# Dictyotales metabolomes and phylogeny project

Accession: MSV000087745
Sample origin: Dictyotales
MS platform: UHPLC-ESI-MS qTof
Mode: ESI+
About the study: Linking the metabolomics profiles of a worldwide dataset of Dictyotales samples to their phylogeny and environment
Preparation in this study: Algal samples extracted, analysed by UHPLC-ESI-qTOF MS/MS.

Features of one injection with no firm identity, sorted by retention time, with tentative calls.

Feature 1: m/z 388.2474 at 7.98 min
strong (>30%): 109.101 [C8H13+] 146.097 [C10H12N+]
medium (5-30%): 105.070 [C8H9+] 119.086 [C9H11+] 134.095 158.097 [C11H12N+] 161.096 [C11H13O+] 174.129 200.107 [C13H14NO+ (loss of C10H20O3)] 201.114 [C13H15NO+•]
Interpretation: Tentative composition C23H34NO4+.

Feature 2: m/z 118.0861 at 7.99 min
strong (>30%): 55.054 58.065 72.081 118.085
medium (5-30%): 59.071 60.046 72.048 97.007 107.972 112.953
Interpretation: Ion formula C5H12NO2+; adduct and structure open.

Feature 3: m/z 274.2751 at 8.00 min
strong (>30%): 212.237 [C14H30N+ (loss of C2H6O2)] 274.273 [C16H36NO2+ (precursor)]
medium (5-30%): 57.071 [C4H9+] 81.071 88.076 [C4H10NO+ (loss of C12H26O)] 106.086 [C4H12NO2+ (loss of C12H24)] 192.917 213.241 213.250
weak (<5%): 121.068
Interpretation: Tentative composition C16H36NO2+.
Chance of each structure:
Lauryldiethanolamine, CCCCCCCCCCCCN(CCO)CCO as [M+H]+ 0.10
Palmitic acid, CCCCCCCCCCCCCCCC(=O)O as [M+NH4]+ 0.06
Methyl pentadecanoate, CCCCCCCCCCCCCCC(=O)OC as [M+NH4]+ 0.03
something else 0.81

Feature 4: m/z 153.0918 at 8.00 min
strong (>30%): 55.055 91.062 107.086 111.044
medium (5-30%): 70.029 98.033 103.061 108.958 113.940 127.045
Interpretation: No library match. Formula: undetermined. Losses from the precursor: CH2O2 to 107.086. By mass alone: 107.086 C8H11+, 55.055 C4H7+.

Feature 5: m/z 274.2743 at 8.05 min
strong (>30%): 212.237 [C14H30N+ (loss of C2H6O2)] 274.273 [C16H36NO2+ (precursor)]
medium (5-30%): 85.068 91.050 109.101 [C8H13+ (loss of C8H23NO2)] 208.933 213.231 213.244 258.096 272.216
Interpretation: Tentative composition C16H36NO2+.
Chance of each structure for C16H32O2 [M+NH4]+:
Palmitic acid, CCCCCCCCCCCCCCCC(=O)O 0.25
something else 0.75

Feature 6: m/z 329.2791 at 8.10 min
strong (>30%): 84.044 [C4H6NO+] 98.060 [C5H8NO+] 144.064 224.236 [C15H30N+ (loss of C3H7NO3)] 252.232 [C16H30NO+ (loss of C2H7NO2)] 284.260 [C17H34NO2+ (loss of CH3NO)] 285.261 312.255 [C18H34NO3+ (loss of NH3)] 329.279 [C18H37N2O3+ (precursor)]
medium (5-30%): 269.258 [C16H33N2O+ (loss of C2H4O2)]
Interpretation: [M+H]+ of C18H36N2O3; a weak lead is methyl (2S)-5-amino-2-(dodecylamino)-5-oxopentanoate, CCCCCCCCCCCCNC(CCC(N)=O)C(=O)OC or something close to it. Class: Carboxylic acids and derivatives.
Chance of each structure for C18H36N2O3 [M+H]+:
methyl (2S)-5-amino-2-(dodecylamino)-5-oxopentanoate, CCCCCCCCCCCCNC(CCC(N)=O)C(=O)OC 0.52
something else 0.48

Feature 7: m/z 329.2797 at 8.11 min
strong (>30%): 84.045 [C4H6NO+] 98.060 [C5H8NO+] 144.065 [C6H10NO3+ (loss of C12H27N)] 252.233 [C16H30NO+ (loss of C2H7NO2)] 269.259 [C16H33N2O+ (loss of C2H4O2)] 284.260 [C17H34NO2+ (loss of CH3NO)] 285.263 312.253 [C18H34NO3+ (loss of NH3)] 329.279 [C18H37N2O3+ (precursor)]
medium (5-30%): 312.265
Interpretation: [M+H]+ of C18H36N2O3; a weak lead is methyl (2S)-5-amino-2-(dodecylamino)-5-oxopentanoate, CCCCCCCCCCCCNC(CCC(N)=O)C(=O)OC or something close to it. Class: Carboxylic acids and derivatives.
Chance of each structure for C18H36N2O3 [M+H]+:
methyl (2S)-5-amino-2-(dodecylamino)-5-oxopentanoate, CCCCCCCCCCCCNC(CCC(N)=O)C(=O)OC 0.52
something else 0.48

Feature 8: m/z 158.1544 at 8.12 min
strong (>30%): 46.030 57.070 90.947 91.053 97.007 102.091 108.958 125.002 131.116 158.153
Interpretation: Ion formula C9H20NO+; adduct and structure open. A better scan would help confirm this. Some main peaks are unassigned, so the spectrum may be mixed.

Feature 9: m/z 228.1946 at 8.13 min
strong (>30%): 95.085 [C7H11+ (loss of C6H15NO2)] 109.101 [C8H13+ (loss of C5H13NO2)]
medium (5-30%): 67.054 [C5H7+ (loss of C8H19NO2)] 81.070 [C6H9+ (loss of C7H17NO2)] 83.084 93.069 [C7H9+ (loss of C6H17NO2)] 111.081 [C7H11O+ (loss of C6H15NO)] 113.969 133.098 181.949
Interpretation: Tentative composition C13H26NO2+.

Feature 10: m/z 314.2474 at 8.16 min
strong (>30%): 122.060 [C7H8NO+ (loss of C14H24)] 314.247 [C21H32NO+ (precursor)]
medium (5-30%): 123.065 176.106 [C11H14NO+ (loss of C10H18)]
weak (<5%): 94.065 [C6H8N+]
Interpretation: Likely formula C21H31NO ([M+H]+, ion C21H32NO+).

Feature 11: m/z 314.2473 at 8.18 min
strong (>30%): 122.060 [C7H8NO+ (loss of C14H24)] 314.247 [C21H32NO+ (precursor)]
medium (5-30%): 123.066 176.106 [C11H14NO+ (loss of C10H18)]
weak (<5%): 94.065 [C6H8N+]
Interpretation: Likely formula C21H31NO ([M+H]+, ion C21H32NO+).

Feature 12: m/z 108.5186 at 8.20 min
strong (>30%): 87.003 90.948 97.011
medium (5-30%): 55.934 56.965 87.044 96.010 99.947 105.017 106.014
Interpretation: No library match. Formula: undetermined.

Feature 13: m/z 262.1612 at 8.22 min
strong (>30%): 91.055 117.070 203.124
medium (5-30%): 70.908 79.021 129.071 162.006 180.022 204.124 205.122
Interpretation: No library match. Formula: undetermined. By mass alone: 129.071 C10H9+, 117.070 C9H9+, 91.055 C7H7+.

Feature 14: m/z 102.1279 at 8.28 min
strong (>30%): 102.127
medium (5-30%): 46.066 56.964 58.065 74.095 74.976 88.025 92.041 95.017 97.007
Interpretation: Ion formula C6H16N+; adduct and structure open. A better scan would help confirm this.

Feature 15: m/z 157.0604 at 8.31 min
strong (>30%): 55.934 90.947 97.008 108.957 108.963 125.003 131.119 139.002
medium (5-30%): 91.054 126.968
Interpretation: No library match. Formula: undetermined. By mass alone: 91.054 C7H7+.

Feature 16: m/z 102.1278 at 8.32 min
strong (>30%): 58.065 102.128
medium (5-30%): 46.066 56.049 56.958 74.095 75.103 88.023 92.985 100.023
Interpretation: Likely formula C6H15N ([M+H]+, ion C6H16N+).

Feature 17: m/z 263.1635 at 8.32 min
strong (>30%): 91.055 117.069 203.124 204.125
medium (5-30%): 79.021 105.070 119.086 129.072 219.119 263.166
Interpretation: Tentative composition C16H23O3+. Some main peaks are unassigned, so the spectrum may be mixed.

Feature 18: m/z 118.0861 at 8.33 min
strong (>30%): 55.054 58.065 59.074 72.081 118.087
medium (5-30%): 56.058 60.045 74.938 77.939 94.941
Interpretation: Ion formula C5H12NO2+; adduct and structure open.

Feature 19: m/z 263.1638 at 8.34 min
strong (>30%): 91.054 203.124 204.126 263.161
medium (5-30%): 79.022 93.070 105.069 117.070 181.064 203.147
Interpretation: Ion formula C16H23O3+; adduct and structure open. Some main peaks are unassigned, so the spectrum may be mixed.

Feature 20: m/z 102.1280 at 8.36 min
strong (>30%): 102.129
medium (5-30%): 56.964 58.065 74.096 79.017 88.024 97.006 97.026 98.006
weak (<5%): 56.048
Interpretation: Tentatively Triethylamine, CCN(CC)CC (C6H15N, [M+H]+).

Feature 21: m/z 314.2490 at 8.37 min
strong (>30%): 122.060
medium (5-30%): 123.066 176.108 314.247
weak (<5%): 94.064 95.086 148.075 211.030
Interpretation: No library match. Ranked ion formulas (unconfirmed): C21H32NO+, score 0.38.

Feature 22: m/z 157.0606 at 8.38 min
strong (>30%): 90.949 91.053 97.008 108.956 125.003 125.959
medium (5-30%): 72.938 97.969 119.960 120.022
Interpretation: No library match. Formula: undetermined.

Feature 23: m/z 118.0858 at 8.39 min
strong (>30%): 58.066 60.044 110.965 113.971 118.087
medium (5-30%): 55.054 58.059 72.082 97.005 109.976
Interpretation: Ion formula C5H12NO2+; adduct and structure open.

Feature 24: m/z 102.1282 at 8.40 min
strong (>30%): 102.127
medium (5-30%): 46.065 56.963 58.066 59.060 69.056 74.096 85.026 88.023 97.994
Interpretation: Tentatively Triethylamine, CCN(CC)CC (C6H15N, [M+H]+).

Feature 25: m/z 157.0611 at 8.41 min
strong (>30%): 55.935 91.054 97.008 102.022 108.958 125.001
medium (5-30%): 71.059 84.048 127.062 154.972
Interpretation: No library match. Formula: undetermined. By mass alone: 91.054 C7H7+.

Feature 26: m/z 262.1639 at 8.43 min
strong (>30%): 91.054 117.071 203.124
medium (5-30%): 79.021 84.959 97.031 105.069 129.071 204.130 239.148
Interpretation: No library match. Formula: undetermined. By mass alone: 117.071 C9H9+, 91.054 C7H7+.

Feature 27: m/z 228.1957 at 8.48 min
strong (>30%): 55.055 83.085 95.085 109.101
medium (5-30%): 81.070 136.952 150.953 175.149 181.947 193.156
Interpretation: Ion formula C13H26NO2+; adduct and structure open. Some main peaks are unassigned, so the spectrum may be mixed.

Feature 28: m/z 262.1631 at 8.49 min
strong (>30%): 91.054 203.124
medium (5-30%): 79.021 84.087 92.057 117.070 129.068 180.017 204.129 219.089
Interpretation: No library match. Formula: undetermined. By mass alone: 117.070 C9H9+, 91.054 C7H7+.

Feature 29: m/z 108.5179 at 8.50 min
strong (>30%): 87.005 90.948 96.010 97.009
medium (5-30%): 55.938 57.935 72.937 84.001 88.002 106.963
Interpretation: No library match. Formula: undetermined.

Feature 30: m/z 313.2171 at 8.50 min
strong (>30%): 122.060 123.044 [C7H7O2+ (loss of C14H22)]
medium (5-30%): 95.085 [C7H11+] 107.088 119.086 [C9H11+ (loss of C12H18O2)] 123.071 135.118 [C10H15+ (loss of C11H14O2)] 149.063 163.148 [C12H19+ (loss of C9H10O2)] 191.180 [C14H23+ (loss of C7H6O2)]
Interpretation: Likely formula C21H28O2 ([M+H]+, ion C21H29O2+).

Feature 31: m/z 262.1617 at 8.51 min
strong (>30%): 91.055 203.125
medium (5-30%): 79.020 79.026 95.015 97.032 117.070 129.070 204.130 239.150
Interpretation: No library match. Formula: undetermined. By mass alone: 129.070 C10H9+, 117.070 C9H9+, 91.055 C7H7+.

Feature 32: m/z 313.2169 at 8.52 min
strong (>30%): 122.061 123.045 [C7H7O2+ (loss of C14H22)]
medium (5-30%): 95.086 [C7H11+] 107.087 119.087 124.049 149.059 [C9H9O2+ (loss of C12H20)] 163.148 [C12H19+ (loss of C9H10O2)] 176.106 191.179 [C14H23+ (loss of C7H6O2)]
Interpretation: Likely formula C21H28O2 ([M+H]+, ion C21H29O2+).

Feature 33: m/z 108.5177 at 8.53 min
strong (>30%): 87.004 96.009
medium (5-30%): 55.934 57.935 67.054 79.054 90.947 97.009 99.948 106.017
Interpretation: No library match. Formula: undetermined.

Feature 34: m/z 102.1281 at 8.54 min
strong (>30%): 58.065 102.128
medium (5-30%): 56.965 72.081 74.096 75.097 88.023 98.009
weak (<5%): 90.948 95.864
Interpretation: Tentatively Triethylamine, CCN(CC)CC (C6H15N, [M+H]+).
